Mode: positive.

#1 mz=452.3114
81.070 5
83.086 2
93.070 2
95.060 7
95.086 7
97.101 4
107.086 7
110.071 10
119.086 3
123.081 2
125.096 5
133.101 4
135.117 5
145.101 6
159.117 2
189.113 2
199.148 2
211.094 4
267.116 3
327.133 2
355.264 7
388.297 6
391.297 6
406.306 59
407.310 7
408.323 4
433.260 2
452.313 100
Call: Best ion formula, uncertain: C24H42N3O5+. A better scan would help confirm this. Observed at 267 s.
Peaks:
- 452.313 precursor
- 408.323 C23H42N3O3+
- 406.306 C23H40N3O3+
- 391.297 C23H39N2O3+
- 388.297 C23H38N3O2+
- 145.101 C11H13+
- 135.117 C10H15+
- 133.101 C10H13+
- 125.096 C8H13O+
- 119.086 C9H11+
- 110.071 C5H8N3+
- 107.086 C8H11+
- 97.101 C7H13+
- 95.086 C7H11+
- 95.060 C5H7N2+
- 81.070 C6H9+

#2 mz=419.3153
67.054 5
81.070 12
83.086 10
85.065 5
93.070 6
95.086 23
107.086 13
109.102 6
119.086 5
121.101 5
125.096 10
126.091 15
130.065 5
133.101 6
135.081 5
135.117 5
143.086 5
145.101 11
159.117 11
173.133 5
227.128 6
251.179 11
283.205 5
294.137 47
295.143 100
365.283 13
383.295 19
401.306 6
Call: Best ion formula, uncertain: C26H43O4+. Observed at 269 s.

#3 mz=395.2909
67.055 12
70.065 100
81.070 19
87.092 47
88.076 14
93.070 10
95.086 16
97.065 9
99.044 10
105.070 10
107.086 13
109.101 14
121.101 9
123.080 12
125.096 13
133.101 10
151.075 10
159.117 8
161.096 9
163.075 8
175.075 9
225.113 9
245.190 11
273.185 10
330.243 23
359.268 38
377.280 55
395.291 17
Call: Likely formula C22H38N2O4 ([M+H]+, ion C22H39N2O4+). Observed at 268 s.
Peaks:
- 395.291 precursor
- 377.280 C22H37N2O3+
- 330.243 C21H32NO2+
- 245.190 C17H25O+
- 225.113 C12H17O4+
- 175.075 C11H11O2+
- 163.075 C10H11O2+
- 161.096 C11H13O+
- 159.117 C12H15+
- 151.075 C9H11O2+
- 133.101 C10H13+
- 125.096 C8H13O+
- 123.080 C8H11O+
- 121.101 C9H13+
- 109.101 C8H13+
- 107.086 C8H11+
- 105.070 C8H9+
- 99.044 C5H7O2+
- 97.065 C6H9O+
- 95.086 C7H11+
- 93.070 C7H9+
- 88.076 C4H10NO+
- 87.092 C4H11N2+
- 81.070 C6H9+
- 70.065 C4H8N+
- 67.055 C5H7+

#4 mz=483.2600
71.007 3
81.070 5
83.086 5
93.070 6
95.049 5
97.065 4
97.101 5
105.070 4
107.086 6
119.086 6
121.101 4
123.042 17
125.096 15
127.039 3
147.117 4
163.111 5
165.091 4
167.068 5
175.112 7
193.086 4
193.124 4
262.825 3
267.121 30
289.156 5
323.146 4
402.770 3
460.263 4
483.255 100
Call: Low-mass fragments fit 163.111 C11H15O+, 147.117 C11H15+, 127.039 C6H7O3+, 125.096 C8H13O+, 121.101 C9H13+, 119.086 C9H11+, 107.086 C8H11+, 105.070 C8H9+, 97.101 C7H13+, 97.065 C6H9O+, 95.049 C6H7O+, 93.070 C7H9+, 83.086 C6H11+, 81.070 C6H9+. Observed at 264 s.

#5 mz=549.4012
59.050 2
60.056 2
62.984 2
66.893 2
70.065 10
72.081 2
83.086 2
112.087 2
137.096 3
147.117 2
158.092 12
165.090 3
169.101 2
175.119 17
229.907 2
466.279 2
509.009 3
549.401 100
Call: Best ion formula, uncertain: C30H53N4O5+. Observed at 271 s.
Peaks:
- 549.401 precursor
- 175.119 C6H15N4O2+
- 169.101 C13H13+
- 165.090 C8H11N3O+•
- 158.092 C6H12N3O2+
- 147.117 C11H15+
- 137.096 C9H13O+
- 112.087 C5H10N3+
- 83.086 C6H11+
- 72.081 C4H10N+
- 70.065 C4H8N+
- 59.050 C3H7O+
Candidates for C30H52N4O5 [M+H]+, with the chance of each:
- Arg-UDCA, CC(CCC(=O)NC(CCCNC(=N)N)C(=O)O)C1CCC2C3C(O)CC4CC(O)CCC4(C)C3CCC12C, p=0.08
- Arg-DCA, CC(CCC(=O)NC(CCCNC(=N)N)C(=O)O)C1CCC2C3CCC4CC(O)CCC4(C)C3CC(O)C12C, p=0.04
- other, p=0.88

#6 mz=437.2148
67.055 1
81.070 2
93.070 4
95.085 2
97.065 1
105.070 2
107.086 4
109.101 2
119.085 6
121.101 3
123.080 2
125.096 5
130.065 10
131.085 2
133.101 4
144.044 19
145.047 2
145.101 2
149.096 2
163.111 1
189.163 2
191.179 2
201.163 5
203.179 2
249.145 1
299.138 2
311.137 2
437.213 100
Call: Best ion formula, uncertain: C21H34NaO8+. Another ion of the same compound would help confirm this. Observed at 265 s.
Peaks:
- 437.213 precursor
- 203.179 C15H23+
- 201.163 C15H21+
- 191.179 C14H23+
- 189.163 C14H21+
- 163.111 C11H15O+
- 149.096 C10H13O+
- 145.101 C11H13+
- 133.101 C10H13+
- 131.085 C10H11+
- 125.096 C8H13O+
- 123.080 C8H11O+
- 121.101 C9H13+
- 119.085 C9H11+
- 109.101 C8H13+
- 107.086 C8H11+
- 105.070 C8H9+
- 97.065 C6H9O+
- 95.085 C7H11+
- 93.070 C7H9+
- 81.070 C6H9+
- 67.055 C5H7+

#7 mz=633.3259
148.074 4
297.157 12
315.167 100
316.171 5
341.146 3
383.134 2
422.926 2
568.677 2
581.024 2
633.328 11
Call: Likely formula C33H46N4O7 ([M+Na]+, ion C33H46N4NaO7+). Another ion of the same compound would help confirm this. Observed at 270 s.

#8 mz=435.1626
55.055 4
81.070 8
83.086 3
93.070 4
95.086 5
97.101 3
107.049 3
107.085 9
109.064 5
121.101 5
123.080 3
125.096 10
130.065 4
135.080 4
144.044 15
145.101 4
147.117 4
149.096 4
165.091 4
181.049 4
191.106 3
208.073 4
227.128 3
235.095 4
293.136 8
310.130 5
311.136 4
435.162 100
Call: Low-mass fragments fit 147.117 C11H15+, 145.101 C11H13+, 135.080 C9H11O+, 130.065 C9H8N+, 125.096 C8H13O+, 123.080 C8H11O+, 121.101 C9H13+, 109.064 C7H9O+, 107.085 C8H11+, 107.049 C7H7O+, 97.101 C7H13+, 95.086 C7H11+, 93.070 C7H9+, 83.086 C6H11+, 81.070 C6H9+, 55.055 C4H7+. Commonly read as 130.065 (indole methylene), though other structures fit. Observed at 270 s.

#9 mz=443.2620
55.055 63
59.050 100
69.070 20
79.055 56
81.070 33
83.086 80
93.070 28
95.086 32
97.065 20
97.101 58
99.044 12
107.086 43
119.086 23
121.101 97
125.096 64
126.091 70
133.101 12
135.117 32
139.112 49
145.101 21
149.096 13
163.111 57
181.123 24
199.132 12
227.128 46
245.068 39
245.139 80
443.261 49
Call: Low-mass fragments fit 163.111 C11H15O+, 149.096 C10H13O+, 145.101 C11H13+, 139.112 C9H15O+, 135.117 C10H15+, 133.101 C10H13+, 126.091 C7H12NO+, 125.096 C8H13O+, 121.101 C9H13+, 119.086 C9H11+, 107.086 C8H11+, 99.044 C5H7O2+, 97.101 C7H13+, 97.065 C6H9O+, 95.086 C7H11+, 93.070 C7H9+, 83.086 C6H11+, 81.070 C6H9+, 79.055 C6H7+, 69.070 C5H9+, 59.050 C3H7O+, 55.055 C4H7+. Observed at 266 s.

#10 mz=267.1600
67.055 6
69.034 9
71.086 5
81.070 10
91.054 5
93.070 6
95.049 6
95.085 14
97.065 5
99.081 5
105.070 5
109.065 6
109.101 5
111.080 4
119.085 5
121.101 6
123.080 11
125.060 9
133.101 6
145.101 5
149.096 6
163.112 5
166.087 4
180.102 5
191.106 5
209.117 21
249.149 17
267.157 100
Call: Precursor loses H2O to 249.149. Low-mass fragments fit 163.112 C11H15O+, 149.096 C10H13O+, 145.101 C11H13+, 133.101 C10H13+, 125.060 C7H9O2+, 123.080 C8H11O+, 121.101 C9H13+, 119.085 C9H11+, 111.080 C7H11O+, 109.101 C8H13+, 109.065 C7H9O+, 105.070 C8H9+, 99.081 C6H11O+, 97.065 C6H9O+, 95.085 C7H11+, 95.049 C6H7O+, 93.070 C7H9+, 91.054 C7H7+, 81.070 C6H9+, 71.086 C5H11+, 69.034 C4H5O+, 67.055 C5H7+. Commonly read as 91.054 (benzyl or tropylium), though other structures fit. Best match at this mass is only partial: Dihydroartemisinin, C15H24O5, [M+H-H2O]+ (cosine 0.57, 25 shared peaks). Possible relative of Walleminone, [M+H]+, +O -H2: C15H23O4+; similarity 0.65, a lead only. Observed at 261 s.

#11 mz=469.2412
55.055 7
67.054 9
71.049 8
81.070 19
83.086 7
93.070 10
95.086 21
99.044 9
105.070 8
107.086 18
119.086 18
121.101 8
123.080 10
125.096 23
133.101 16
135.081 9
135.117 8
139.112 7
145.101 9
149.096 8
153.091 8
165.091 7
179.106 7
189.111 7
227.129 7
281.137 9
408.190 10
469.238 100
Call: Likely formula C22H38O9 ([M+Na]+, ion C22H38NaO9+). A better scan would help confirm this. Observed at 268 s.
Peaks:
- 469.238 precursor
- 281.137 C13H22NaO5+
- 189.111 C9H17O4+
- 179.106 C11H15O2+
- 165.091 C10H13O2+
- 153.091 C9H13O2+
- 149.096 C10H13O+
- 145.101 C11H13+
- 139.112 C9H15O+
- 135.117 C10H15+
- 135.081 C9H11O+
- 133.101 C10H13+
- 125.096 C8H13O+
- 123.080 C8H11O+
- 121.101 C9H13+
- 119.086 C9H11+
- 107.086 C8H11+
- 105.070 C8H9+
- 99.044 C5H7O2+
- 95.086 C7H11+
- 93.070 C7H9+
- 83.086 C6H11+
- 81.070 C6H9+
- 71.049 C4H7O+
- 67.054 C5H7+
- 55.055 C4H7+

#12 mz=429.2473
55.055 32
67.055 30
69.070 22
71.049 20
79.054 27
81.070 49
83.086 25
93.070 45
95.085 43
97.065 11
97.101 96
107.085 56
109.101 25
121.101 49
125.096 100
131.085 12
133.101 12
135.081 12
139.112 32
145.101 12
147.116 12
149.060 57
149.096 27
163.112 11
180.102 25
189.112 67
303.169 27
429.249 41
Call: Likely formula C22H36O8 ([M+H]+, ion C22H37O8+). Observed at 271 s.
Peaks:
- 429.249 precursor
- 189.112 C9H17O4+
- 163.112 C11H15O+
- 149.096 C10H13O+
- 149.060 C9H9O2+
- 147.116 C11H15+
- 145.101 C11H13+
- 139.112 C9H15O+
- 135.081 C9H11O+
- 133.101 C10H13+
- 131.085 C10H11+
- 125.096 C8H13O+
- 121.101 C9H13+
- 109.101 C8H13+
- 107.085 C8H11+
- 97.101 C7H13+
- 97.065 C6H9O+
- 95.085 C7H11+
- 93.070 C7H9+
- 83.086 C6H11+
- 81.070 C6H9+
- 79.054 C6H7+
- 71.049 C4H7O+
- 69.070 C5H9+
- 67.055 C5H7+
- 55.055 C4H7+

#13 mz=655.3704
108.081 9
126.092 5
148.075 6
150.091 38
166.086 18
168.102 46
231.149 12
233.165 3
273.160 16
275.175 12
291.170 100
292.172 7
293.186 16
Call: Best ion formula, uncertain: C35H51N4O8+. Class: Tetrapyrroles and derivatives. Observed at 270 s.
Peaks:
- 293.186 C16H25N2O3+
- 291.170 C16H23N2O3+
- 275.175 C16H23N2O2+
- 273.160 C16H21N2O2+
- 231.149 C14H19N2O+
- 168.102 C9H14NO2+
- 166.086 C9H12NO2+
- 150.091 C9H12NO+
- 148.075 C9H10NO+
- 126.092 C7H12NO+
- 108.081 C7H10N+

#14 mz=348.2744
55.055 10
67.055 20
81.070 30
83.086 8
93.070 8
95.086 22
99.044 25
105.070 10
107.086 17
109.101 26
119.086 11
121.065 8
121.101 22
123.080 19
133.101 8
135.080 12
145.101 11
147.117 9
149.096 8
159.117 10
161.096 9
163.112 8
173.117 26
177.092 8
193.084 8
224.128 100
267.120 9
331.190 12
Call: Best ion formula, uncertain: C18H38NO5+. A better scan would help confirm this. Observed at 264 s.
Peaks:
- 177.092 C11H13O2+
- 173.117 C9H17O3+
- 163.112 C11H15O+
- 161.096 C11H13O+
- 159.117 C12H15+
- 149.096 C10H13O+
- 147.117 C11H15+
- 145.101 C11H13+
- 135.080 C9H11O+
- 133.101 C10H13+
- 123.080 C8H11O+
- 121.101 C9H13+
- 121.065 C8H9O+
- 119.086 C9H11+
- 109.101 C8H13+
- 107.086 C8H11+
- 105.070 C8H9+
- 99.044 C5H7O2+
- 95.086 C7H11+
- 93.070 C7H9+
- 83.086 C6H11+
- 81.070 C6H9+
- 67.055 C5H7+
- 55.055 C4H7+

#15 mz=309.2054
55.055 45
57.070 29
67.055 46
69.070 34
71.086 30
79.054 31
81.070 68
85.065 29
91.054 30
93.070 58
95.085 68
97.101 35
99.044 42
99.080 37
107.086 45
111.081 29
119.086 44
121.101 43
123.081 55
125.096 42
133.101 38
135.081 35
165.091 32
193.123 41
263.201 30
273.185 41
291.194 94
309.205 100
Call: The ion is C18H29O4+. Observed at 271 s.
Peaks:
- 309.205 precursor
- 273.185 C18H25O2+
- 263.201 C17H27O2+
- 193.123 C12H17O2+
- 165.091 C10H13O2+
- 135.081 C9H11O+
- 133.101 C10H13+
- 125.096 C8H13O+
- 123.081 C8H11O+
- 121.101 C9H13+
- 119.086 C9H11+
- 111.081 C7H11O+
- 107.086 C8H11+
- 99.080 C6H11O+
- 99.044 C5H7O2+
- 97.101 C7H13+
- 95.085 C7H11+
- 93.070 C7H9+
- 91.054 C7H7+
- 85.065 C5H9O+
- 81.070 C6H9+
- 79.054 C6H7+
- 71.086 C5H11+
- 69.070 C5H9+
- 67.055 C5H7+
- 57.070 C4H9+
- 55.055 C4H7+

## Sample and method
Sample origin: Homo sapiens
Mass spectrometer: Q Exactive
Sample: time: visit 1; treatment: sleep restriction/sleep loss; extract: ethanol-water (9:1); method: C18 reverse phase, positive mode, Q Exactive; material: stool
Title: ONR Primary - Stool
Accession: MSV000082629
